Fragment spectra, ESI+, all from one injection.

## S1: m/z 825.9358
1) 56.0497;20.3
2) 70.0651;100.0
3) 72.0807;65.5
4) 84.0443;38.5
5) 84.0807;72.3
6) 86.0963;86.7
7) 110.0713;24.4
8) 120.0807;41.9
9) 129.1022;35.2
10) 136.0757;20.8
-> Fragments with one fitting formula: 110.0713 C5H8N3+, 86.0963 C5H12N+, 84.0807 C5H10N+, 84.0443 C4H6NO+, 72.0807 C4H10N+, 70.0651 C4H8N+, 56.0497 C3H6N+. Retention 297 s.

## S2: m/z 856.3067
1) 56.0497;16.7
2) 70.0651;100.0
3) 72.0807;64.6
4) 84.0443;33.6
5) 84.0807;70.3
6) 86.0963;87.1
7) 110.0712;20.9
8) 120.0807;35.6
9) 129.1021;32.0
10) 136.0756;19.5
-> Fragments with one fitting formula: 110.0712 C5H8N3+, 86.0963 C5H12N+, 84.0807 C5H10N+, 84.0443 C4H6NO+, 72.0807 C4H10N+, 70.0651 C4H8N+, 56.0497 C3H6N+. Retention 294 s.

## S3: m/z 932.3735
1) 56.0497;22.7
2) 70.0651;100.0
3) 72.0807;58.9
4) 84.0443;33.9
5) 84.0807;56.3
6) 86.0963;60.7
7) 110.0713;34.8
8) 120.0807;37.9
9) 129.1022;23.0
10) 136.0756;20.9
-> Fragments with one fitting formula: 110.0713 C5H8N3+, 86.0963 C5H12N+, 84.0807 C5H10N+, 84.0443 C4H6NO+, 72.0807 C4H10N+, 70.0651 C4H8N+, 56.0497 C3H6N+. Retention 298 s.

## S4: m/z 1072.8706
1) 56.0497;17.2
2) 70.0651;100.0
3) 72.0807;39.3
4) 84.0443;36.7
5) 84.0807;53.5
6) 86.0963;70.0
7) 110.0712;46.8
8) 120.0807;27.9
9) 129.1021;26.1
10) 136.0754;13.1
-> Fragments with one fitting formula: 110.0712 C5H8N3+, 86.0963 C5H12N+, 84.0807 C5H10N+, 84.0443 C4H6NO+, 72.0807 C4H10N+, 70.0651 C4H8N+, 56.0497 C3H6N+. Retention 304 s.

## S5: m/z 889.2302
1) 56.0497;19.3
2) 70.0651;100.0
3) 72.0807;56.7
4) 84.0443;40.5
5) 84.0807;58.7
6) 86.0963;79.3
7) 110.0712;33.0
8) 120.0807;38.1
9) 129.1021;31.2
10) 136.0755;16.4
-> Fragments with one fitting formula: 110.0712 C5H8N3+, 86.0963 C5H12N+, 84.0807 C5H10N+, 84.0443 C4H6NO+, 72.0807 C4H10N+, 70.0651 C4H8N+, 56.0497 C3H6N+. Retention 306 s.

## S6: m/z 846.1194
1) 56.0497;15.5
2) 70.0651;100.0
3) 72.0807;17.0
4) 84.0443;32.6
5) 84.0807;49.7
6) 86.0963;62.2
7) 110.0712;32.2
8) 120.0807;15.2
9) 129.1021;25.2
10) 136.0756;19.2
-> Fragments with one fitting formula: 110.0712 C5H8N3+, 86.0963 C5H12N+, 84.0807 C5H10N+, 84.0443 C4H6NO+, 72.0807 C4H10N+, 70.0651 C4H8N+, 56.0497 C3H6N+. Retention 301 s.

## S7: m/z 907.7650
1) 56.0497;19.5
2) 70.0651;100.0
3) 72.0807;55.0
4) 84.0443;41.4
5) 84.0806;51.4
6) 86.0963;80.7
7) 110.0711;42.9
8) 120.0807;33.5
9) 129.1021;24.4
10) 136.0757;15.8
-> Fragments with one fitting formula: 110.0711 C5H8N3+, 86.0963 C5H12N+, 84.0806 C5H10N+, 84.0443 C4H6NO+, 72.0807 C4H10N+, 70.0651 C4H8N+, 56.0497 C3H6N+. Retention 305 s.

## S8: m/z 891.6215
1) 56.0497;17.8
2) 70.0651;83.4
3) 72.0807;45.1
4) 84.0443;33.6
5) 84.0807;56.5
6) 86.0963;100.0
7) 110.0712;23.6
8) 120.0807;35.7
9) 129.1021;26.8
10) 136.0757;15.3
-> Fragments with one fitting formula: 110.0712 C5H8N3+, 86.0963 C5H12N+, 84.0807 C5H10N+, 84.0443 C4H6NO+, 72.0807 C4H10N+, 70.0651 C4H8N+, 56.0497 C3H6N+. Retention 306 s.

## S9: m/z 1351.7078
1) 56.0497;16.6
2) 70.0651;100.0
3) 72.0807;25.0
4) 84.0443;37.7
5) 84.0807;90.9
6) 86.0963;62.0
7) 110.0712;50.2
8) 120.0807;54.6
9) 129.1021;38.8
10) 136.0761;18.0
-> Fragments with one fitting formula: 110.0712 C5H8N3+, 86.0963 C5H12N+, 84.0807 C5H10N+, 84.0443 C4H6NO+, 72.0807 C4H10N+, 70.0651 C4H8N+, 56.0497 C3H6N+. Retention 295 s.

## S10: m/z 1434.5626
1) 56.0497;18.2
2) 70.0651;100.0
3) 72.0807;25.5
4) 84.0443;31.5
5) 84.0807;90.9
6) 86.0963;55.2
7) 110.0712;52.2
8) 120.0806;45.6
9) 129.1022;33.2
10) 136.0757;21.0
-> Fragments with one fitting formula: 110.0712 C5H8N3+, 86.0963 C5H12N+, 84.0807 C5H10N+, 84.0443 C4H6NO+, 72.0807 C4H10N+, 70.0651 C4H8N+, 56.0497 C3H6N+. Retention 293 s.

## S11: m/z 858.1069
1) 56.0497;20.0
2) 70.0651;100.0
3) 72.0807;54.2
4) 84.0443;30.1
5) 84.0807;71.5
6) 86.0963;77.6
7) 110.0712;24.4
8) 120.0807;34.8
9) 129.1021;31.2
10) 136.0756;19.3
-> Fragments with one fitting formula: 110.0712 C5H8N3+, 86.0963 C5H12N+, 84.0807 C5H10N+, 84.0443 C4H6NO+, 72.0807 C4H10N+, 70.0651 C4H8N+, 56.0497 C3H6N+. Retention 297 s.

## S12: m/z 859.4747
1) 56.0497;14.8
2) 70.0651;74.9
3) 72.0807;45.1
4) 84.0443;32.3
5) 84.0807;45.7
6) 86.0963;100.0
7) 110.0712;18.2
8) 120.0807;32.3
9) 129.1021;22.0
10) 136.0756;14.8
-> Fragments with one fitting formula: 110.0712 C5H8N3+, 86.0963 C5H12N+, 84.0807 C5H10N+, 84.0443 C4H6NO+, 72.0807 C4H10N+, 70.0651 C4H8N+, 56.0497 C3H6N+. Retention 303 s.

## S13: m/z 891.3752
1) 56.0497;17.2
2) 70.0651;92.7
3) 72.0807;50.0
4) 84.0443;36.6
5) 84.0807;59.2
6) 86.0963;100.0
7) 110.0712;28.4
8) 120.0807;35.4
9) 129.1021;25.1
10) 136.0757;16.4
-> Fragments with one fitting formula: 110.0712 C5H8N3+, 86.0963 C5H12N+, 84.0807 C5H10N+, 84.0443 C4H6NO+, 72.0807 C4H10N+, 70.0651 C4H8N+, 56.0497 C3H6N+. Retention 306 s.

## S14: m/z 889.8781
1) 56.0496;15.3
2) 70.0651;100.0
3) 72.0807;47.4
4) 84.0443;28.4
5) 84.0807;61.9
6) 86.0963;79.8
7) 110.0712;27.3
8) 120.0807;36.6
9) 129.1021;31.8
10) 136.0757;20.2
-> Fragments with one fitting formula: 110.0712 C5H8N3+, 86.0963 C5H12N+, 84.0807 C5H10N+, 84.0443 C4H6NO+, 72.0807 C4H10N+, 70.0651 C4H8N+, 56.0496 C3H6N+. Retention 299 s.

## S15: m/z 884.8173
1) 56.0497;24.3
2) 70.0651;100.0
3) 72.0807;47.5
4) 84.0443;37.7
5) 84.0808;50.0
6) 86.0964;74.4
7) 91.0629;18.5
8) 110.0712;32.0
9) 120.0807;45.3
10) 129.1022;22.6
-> Fragments with one fitting formula: 110.0712 C5H8N3+, 86.0964 C5H12N+, 84.0808 C5H10N+, 84.0443 C4H6NO+, 72.0807 C4H10N+, 70.0651 C4H8N+, 56.0497 C3H6N+. Retention 306 s.

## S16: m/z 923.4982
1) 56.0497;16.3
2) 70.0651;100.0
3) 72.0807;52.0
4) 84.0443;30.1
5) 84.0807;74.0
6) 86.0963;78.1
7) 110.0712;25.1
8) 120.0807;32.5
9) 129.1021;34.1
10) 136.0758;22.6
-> Fragments with one fitting formula: 110.0712 C5H8N3+, 86.0963 C5H12N+, 84.0807 C5H10N+, 84.0443 C4H6NO+, 72.0807 C4H10N+, 70.0651 C4H8N+, 56.0497 C3H6N+. Retention 297 s.

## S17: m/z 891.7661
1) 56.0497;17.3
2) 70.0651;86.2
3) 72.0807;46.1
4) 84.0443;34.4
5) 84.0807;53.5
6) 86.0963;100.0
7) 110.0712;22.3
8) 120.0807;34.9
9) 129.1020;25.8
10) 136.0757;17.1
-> Fragments with one fitting formula: 110.0712 C5H8N3+, 86.0963 C5H12N+, 84.0807 C5H10N+, 84.0443 C4H6NO+, 72.0807 C4H10N+, 70.0651 C4H8N+, 56.0497 C3H6N+. Retention 307 s.

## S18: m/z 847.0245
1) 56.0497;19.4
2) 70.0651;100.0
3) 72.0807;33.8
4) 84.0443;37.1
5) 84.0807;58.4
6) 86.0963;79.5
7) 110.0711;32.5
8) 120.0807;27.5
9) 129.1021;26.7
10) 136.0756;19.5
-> Fragments with one fitting formula: 110.0711 C5H8N3+, 86.0963 C5H12N+, 84.0807 C5H10N+, 84.0443 C4H6NO+, 72.0807 C4H10N+, 70.0651 C4H8N+, 56.0497 C3H6N+. Retention 305 s.

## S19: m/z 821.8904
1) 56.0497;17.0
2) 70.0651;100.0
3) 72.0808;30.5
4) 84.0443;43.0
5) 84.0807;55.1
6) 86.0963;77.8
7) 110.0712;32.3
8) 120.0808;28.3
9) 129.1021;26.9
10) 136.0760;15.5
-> Fragments with one fitting formula: 110.0712 C5H8N3+, 86.0963 C5H12N+, 84.0807 C5H10N+, 84.0443 C4H6NO+, 72.0808 C4H10N+, 70.0651 C4H8N+, 56.0497 C3H6N+. Retention 306 s.

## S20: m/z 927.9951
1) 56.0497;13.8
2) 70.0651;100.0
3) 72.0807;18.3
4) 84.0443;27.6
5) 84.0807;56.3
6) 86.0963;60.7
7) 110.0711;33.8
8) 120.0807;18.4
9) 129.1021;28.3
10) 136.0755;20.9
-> Fragments with one fitting formula: 110.0711 C5H8N3+, 86.0963 C5H12N+, 84.0807 C5H10N+, 84.0443 C4H6NO+, 72.0807 C4H10N+, 70.0651 C4H8N+, 56.0497 C3H6N+. Retention 302 s.

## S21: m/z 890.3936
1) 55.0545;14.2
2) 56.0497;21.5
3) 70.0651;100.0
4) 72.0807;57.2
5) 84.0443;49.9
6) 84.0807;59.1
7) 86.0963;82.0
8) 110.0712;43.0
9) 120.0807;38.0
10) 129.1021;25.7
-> Fragments with one fitting formula: 110.0712 C5H8N3+, 86.0963 C5H12N+, 84.0807 C5H10N+, 84.0443 C4H6NO+, 72.0807 C4H10N+, 70.0651 C4H8N+, 56.0497 C3H6N+, 55.0545 C4H7+. Retention 305 s.

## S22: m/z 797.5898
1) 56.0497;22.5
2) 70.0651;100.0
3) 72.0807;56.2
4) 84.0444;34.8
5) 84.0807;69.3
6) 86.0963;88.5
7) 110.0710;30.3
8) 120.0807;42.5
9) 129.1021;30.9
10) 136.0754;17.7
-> Fragments with one fitting formula: 110.0710 C5H8N3+, 86.0963 C5H12N+, 84.0807 C5H10N+, 84.0444 C4H6NO+, 72.0807 C4H10N+, 70.0651 C4H8N+, 56.0497 C3H6N+. Retention 296 s.

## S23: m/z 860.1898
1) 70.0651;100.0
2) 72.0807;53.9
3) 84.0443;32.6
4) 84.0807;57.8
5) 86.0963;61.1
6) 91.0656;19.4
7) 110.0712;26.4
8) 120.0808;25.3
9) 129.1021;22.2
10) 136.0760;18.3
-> Fragments with one fitting formula: 110.0712 C5H8N3+, 86.0963 C5H12N+, 84.0807 C5H10N+, 84.0443 C4H6NO+, 72.0807 C4H10N+, 70.0651 C4H8N+. Retention 299 s.

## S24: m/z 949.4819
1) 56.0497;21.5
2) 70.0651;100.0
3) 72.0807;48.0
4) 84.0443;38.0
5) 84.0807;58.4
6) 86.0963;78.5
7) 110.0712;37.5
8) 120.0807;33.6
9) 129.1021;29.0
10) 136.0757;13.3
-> Fragments with one fitting formula: 110.0712 C5H8N3+, 86.0963 C5H12N+, 84.0807 C5H10N+, 84.0443 C4H6NO+, 72.0807 C4H10N+, 70.0651 C4H8N+, 56.0497 C3H6N+. Retention 305 s.

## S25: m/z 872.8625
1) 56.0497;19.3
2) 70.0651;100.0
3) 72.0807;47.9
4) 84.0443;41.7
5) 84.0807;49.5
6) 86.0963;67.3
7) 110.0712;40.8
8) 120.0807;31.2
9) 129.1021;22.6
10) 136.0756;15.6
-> Fragments with one fitting formula: 110.0712 C5H8N3+, 86.0963 C5H12N+, 84.0807 C5H10N+, 84.0443 C4H6NO+, 72.0807 C4H10N+, 70.0651 C4H8N+, 56.0497 C3H6N+. Retention 304 s.

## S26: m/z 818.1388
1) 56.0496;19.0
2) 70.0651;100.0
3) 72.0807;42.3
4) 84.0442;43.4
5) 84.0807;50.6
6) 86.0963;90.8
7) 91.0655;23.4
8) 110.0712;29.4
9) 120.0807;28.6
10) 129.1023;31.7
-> Fragments with one fitting formula: 110.0712 C5H8N3+, 86.0963 C5H12N+, 84.0807 C5H10N+, 84.0442 C4H6NO+, 72.0807 C4H10N+, 70.0651 C4H8N+, 56.0496 C3H6N+. Retention 303 s.

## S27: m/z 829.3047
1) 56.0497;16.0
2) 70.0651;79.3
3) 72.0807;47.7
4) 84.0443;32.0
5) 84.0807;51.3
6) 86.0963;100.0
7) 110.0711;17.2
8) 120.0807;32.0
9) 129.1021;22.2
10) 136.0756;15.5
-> Fragments with one fitting formula: 110.0711 C5H8N3+, 86.0963 C5H12N+, 84.0807 C5H10N+, 84.0443 C4H6NO+, 72.0807 C4H10N+, 70.0651 C4H8N+, 56.0497 C3H6N+. Retention 305 s.

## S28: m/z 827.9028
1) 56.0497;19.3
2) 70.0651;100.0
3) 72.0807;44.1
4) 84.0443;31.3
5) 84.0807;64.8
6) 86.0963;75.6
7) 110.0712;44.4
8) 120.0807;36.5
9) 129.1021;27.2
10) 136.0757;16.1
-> Fragments with one fitting formula: 110.0712 C5H8N3+, 86.0963 C5H12N+, 84.0807 C5H10N+, 84.0443 C4H6NO+, 72.0807 C4H10N+, 70.0651 C4H8N+, 56.0497 C3H6N+. Retention 297 s.

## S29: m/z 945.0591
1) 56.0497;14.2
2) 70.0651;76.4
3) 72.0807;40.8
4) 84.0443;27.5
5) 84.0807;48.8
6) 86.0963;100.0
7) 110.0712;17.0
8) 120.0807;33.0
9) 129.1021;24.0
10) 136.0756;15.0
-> Fragments with one fitting formula: 110.0712 C5H8N3+, 86.0963 C5H12N+, 84.0807 C5H10N+, 84.0443 C4H6NO+, 72.0807 C4H10N+, 70.0651 C4H8N+, 56.0497 C3H6N+. Retention 306 s.

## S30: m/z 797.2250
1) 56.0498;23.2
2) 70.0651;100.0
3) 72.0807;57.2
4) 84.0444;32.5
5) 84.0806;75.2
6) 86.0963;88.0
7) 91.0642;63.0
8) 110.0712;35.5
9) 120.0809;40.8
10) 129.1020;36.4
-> Fragments with one fitting formula: 110.0712 C5H8N3+, 86.0963 C5H12N+, 84.0806 C5H10N+, 84.0444 C4H6NO+, 72.0807 C4H10N+, 70.0651 C4H8N+, 56.0498 C3H6N+. Retention 295 s.

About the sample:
Organism or sample type: Mus musculus
Instrument: Q Exactive
Preparation in this study: Tissue and feces homogenized in PBS, extracted with cold 70% methanol, diluted 1:1 with internal standard; C18 UPLC (12 min gradient), Q Exactive positive mode data-dependent MS/MS.
Study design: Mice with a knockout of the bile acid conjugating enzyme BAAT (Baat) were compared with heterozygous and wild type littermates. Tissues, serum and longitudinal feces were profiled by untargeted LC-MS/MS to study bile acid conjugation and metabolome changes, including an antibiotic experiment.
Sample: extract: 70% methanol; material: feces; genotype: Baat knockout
Project: BAAT knockout mouse metabolome
